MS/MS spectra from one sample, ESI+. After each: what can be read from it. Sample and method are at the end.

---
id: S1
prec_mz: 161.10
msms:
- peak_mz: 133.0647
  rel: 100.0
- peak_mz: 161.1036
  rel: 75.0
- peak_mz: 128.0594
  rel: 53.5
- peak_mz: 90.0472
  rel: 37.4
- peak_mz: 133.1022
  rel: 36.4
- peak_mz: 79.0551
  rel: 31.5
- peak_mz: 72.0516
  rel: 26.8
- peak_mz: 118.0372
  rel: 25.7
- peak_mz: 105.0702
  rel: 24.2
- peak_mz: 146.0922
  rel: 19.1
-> Unassigned. tR 978 s.

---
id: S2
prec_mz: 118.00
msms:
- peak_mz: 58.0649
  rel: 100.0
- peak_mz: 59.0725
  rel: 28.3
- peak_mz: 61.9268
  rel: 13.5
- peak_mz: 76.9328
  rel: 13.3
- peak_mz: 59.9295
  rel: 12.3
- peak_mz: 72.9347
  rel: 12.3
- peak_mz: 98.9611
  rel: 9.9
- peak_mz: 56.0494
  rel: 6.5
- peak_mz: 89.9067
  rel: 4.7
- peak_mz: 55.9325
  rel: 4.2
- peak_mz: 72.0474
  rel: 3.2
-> Unassigned. tR 978 s.

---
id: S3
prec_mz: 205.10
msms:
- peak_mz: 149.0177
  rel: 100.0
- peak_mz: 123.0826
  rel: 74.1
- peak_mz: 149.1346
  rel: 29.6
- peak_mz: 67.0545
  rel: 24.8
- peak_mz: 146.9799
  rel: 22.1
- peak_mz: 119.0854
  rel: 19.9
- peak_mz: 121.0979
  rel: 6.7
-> Small ions: 67.0545 C5H7+. The spectrum may be mixed. tR 978 s.

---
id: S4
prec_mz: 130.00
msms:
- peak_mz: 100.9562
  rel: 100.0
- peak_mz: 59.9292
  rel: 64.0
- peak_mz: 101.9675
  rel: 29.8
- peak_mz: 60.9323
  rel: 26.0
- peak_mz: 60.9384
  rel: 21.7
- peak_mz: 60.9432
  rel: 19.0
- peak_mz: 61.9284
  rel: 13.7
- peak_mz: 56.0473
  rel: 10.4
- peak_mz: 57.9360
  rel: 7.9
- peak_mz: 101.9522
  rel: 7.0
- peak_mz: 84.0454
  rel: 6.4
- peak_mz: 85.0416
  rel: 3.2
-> Likely inorganic or metal-containing ion. tR 978 s.

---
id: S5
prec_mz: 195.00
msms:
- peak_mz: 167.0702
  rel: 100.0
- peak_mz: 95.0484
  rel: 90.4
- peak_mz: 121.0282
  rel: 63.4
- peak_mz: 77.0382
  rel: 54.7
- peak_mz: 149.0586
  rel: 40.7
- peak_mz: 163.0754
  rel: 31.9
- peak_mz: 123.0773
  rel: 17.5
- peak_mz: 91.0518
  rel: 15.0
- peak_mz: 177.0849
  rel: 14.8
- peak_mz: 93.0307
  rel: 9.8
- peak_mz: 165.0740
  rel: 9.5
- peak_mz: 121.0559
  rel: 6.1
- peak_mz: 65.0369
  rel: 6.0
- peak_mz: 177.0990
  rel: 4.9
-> Not annotated. tR 978 s.

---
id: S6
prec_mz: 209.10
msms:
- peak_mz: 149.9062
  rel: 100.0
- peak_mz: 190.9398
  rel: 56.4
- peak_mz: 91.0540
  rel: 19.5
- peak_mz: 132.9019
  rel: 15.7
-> Likely inorganic or metal-containing ion. tR 979 s.

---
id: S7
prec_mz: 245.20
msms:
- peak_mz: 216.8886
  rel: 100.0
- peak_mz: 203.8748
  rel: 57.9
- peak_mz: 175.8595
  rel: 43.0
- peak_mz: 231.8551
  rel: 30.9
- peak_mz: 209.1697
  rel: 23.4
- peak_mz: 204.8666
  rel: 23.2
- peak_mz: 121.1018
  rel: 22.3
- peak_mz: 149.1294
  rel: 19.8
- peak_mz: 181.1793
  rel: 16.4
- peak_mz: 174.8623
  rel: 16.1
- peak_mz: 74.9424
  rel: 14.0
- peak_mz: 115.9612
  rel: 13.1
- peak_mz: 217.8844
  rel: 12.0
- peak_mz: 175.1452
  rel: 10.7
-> Likely inorganic or metal-containing ion. This scan alone may not settle the call. tR 979 s.

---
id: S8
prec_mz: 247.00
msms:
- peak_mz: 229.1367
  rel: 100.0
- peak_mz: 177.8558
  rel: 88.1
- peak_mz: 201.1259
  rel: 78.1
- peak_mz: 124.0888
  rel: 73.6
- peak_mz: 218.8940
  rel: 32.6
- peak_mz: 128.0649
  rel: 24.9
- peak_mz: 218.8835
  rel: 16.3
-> Likely inorganic or metal-containing ion. This scan alone may not settle the call. tR 979 s.

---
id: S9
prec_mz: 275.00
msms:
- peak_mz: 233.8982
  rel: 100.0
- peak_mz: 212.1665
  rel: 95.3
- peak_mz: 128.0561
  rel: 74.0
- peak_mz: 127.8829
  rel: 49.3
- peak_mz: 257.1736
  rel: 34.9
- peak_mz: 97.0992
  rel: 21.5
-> Likely inorganic or metal-containing ion. This scan alone may not settle the call. tR 979 s.

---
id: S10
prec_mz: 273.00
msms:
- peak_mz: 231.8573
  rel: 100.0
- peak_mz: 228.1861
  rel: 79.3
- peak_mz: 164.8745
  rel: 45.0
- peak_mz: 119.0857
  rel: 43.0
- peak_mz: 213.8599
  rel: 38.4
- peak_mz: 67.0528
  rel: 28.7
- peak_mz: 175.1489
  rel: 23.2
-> Likely inorganic or metal-containing ion. This scan alone may not settle the call. tR 979 s.

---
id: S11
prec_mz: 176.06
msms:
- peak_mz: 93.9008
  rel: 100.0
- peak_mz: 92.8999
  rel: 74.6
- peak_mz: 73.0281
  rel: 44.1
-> Likely inorganic or metal-containing ion. This scan alone may not settle the call. tR 979 s.

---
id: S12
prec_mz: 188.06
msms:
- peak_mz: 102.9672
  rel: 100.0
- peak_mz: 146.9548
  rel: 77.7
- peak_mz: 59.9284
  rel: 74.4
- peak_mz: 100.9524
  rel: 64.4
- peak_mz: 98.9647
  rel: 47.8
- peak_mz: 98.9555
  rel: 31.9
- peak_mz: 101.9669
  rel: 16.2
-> Likely inorganic or metal-containing ion. tR 979 s.

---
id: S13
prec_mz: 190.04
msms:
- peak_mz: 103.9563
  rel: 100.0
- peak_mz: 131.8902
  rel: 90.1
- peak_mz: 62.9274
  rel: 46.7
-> Likely inorganic or metal-containing ion. This scan alone may not settle the call. tR 980 s.

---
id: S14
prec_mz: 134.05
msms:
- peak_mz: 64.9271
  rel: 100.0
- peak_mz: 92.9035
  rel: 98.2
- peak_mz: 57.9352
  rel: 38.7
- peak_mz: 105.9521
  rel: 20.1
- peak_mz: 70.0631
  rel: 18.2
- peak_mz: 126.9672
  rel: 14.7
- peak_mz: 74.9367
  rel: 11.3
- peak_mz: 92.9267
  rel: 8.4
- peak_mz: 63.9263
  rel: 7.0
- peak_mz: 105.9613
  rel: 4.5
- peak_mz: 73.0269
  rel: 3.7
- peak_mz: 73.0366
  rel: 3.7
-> Likely inorganic or metal-containing ion. tR 980 s.

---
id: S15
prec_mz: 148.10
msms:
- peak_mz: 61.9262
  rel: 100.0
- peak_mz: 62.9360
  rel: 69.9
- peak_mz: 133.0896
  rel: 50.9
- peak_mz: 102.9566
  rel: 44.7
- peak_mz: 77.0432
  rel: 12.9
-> Likely inorganic or metal-containing ion. This scan alone may not settle the call. tR 980 s.

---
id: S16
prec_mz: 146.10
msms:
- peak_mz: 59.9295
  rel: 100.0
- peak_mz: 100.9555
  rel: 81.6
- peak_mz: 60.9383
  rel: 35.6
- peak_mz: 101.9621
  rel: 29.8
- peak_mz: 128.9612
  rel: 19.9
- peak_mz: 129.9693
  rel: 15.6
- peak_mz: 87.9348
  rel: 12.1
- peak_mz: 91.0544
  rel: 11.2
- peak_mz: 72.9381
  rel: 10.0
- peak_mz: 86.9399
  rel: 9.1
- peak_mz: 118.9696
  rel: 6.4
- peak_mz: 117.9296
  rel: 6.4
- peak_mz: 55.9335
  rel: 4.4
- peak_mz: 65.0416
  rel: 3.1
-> Likely inorganic or metal-containing ion. tR 980 s.

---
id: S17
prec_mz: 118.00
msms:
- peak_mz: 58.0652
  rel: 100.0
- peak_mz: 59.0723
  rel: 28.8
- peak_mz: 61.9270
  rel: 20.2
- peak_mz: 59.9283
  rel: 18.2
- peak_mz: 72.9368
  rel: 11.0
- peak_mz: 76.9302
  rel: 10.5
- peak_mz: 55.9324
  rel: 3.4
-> Likely inorganic or metal-containing ion. This scan alone may not settle the call. tR 981 s.

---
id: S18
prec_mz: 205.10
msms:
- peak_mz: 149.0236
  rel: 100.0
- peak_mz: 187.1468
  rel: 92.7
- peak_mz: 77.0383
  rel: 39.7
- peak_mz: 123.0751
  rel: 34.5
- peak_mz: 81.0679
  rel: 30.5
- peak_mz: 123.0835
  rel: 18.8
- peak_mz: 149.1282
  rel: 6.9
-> Small ions: 77.0383 C6H5+. tR 981 s.

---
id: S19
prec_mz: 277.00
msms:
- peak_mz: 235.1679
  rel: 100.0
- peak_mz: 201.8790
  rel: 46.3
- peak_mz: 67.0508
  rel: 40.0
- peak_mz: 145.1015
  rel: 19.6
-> Likely inorganic or metal-containing ion. This scan alone may not settle the call. tR 981 s.

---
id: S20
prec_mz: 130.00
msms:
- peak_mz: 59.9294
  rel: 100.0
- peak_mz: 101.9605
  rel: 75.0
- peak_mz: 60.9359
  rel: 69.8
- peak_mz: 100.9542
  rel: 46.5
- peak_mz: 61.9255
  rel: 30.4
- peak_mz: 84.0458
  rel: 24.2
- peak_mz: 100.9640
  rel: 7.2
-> Likely inorganic or metal-containing ion. tR 981 s.

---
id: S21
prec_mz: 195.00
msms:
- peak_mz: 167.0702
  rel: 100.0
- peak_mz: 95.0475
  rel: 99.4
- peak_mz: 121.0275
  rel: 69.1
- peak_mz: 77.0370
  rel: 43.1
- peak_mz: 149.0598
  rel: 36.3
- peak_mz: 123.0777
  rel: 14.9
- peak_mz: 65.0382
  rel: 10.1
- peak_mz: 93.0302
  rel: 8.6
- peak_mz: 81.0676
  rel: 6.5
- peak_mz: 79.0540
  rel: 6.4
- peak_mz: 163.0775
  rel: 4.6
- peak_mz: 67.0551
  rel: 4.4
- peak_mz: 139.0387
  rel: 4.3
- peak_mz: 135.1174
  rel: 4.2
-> Unassigned. tR 981 s.

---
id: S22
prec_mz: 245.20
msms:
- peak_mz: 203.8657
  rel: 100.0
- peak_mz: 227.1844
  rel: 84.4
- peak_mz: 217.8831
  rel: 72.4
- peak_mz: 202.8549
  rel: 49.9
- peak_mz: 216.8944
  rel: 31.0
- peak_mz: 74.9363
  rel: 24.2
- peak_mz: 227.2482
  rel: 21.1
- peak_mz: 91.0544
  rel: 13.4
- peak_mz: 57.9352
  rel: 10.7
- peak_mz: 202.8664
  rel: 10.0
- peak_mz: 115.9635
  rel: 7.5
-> Likely inorganic or metal-containing ion. This scan alone may not settle the call. tR 981 s.

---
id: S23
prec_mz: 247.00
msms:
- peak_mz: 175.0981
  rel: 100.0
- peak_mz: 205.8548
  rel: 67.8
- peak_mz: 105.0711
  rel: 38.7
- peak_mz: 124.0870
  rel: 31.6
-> Likely inorganic or metal-containing ion. This scan alone may not settle the call. tR 981 s.

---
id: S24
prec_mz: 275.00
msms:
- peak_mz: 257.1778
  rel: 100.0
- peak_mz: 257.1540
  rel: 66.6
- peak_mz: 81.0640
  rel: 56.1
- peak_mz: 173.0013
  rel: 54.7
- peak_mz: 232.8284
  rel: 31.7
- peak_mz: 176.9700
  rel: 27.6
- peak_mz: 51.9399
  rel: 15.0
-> Likely inorganic or metal-containing ion. This scan alone may not settle the call. tR 981 s.

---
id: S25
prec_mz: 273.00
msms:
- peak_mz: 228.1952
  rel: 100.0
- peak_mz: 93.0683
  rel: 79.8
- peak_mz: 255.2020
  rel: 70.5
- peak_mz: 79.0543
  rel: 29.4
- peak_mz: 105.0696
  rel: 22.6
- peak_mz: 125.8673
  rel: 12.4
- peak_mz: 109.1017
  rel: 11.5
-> Likely inorganic or metal-containing ion. This scan alone may not settle the call. tR 982 s.

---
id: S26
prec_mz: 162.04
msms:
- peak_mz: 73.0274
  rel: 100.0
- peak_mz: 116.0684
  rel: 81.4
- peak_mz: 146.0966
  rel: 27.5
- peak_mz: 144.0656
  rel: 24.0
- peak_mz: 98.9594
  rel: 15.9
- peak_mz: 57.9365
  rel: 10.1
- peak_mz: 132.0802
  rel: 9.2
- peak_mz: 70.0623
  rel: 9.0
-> No annotation. tR 982 s.

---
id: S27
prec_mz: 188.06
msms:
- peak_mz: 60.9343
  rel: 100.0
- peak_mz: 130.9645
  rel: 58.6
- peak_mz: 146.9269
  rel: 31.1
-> Likely inorganic or metal-containing ion. This scan alone may not settle the call. tR 982 s.

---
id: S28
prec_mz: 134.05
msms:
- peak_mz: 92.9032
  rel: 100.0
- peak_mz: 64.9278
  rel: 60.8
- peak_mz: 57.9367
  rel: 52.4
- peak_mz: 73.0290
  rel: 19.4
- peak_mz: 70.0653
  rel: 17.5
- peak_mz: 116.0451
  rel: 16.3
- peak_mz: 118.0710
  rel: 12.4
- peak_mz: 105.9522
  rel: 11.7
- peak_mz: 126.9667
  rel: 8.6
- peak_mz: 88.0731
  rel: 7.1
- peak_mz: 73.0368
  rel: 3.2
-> Likely inorganic or metal-containing ion. tR 982 s.

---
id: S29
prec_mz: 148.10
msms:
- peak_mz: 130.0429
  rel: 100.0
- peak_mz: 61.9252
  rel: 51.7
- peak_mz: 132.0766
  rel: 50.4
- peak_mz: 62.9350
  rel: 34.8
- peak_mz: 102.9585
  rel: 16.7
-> Likely inorganic or metal-containing ion. This scan alone may not settle the call. tR 982 s.

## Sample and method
Species: Mus musculus
Mass spectrometer: ABI Sciex 5600 TripleTOF
Material: serum
Treatment: none (chow diet)
Genotype: Ahr heterozygous (Ahr+/-)
Run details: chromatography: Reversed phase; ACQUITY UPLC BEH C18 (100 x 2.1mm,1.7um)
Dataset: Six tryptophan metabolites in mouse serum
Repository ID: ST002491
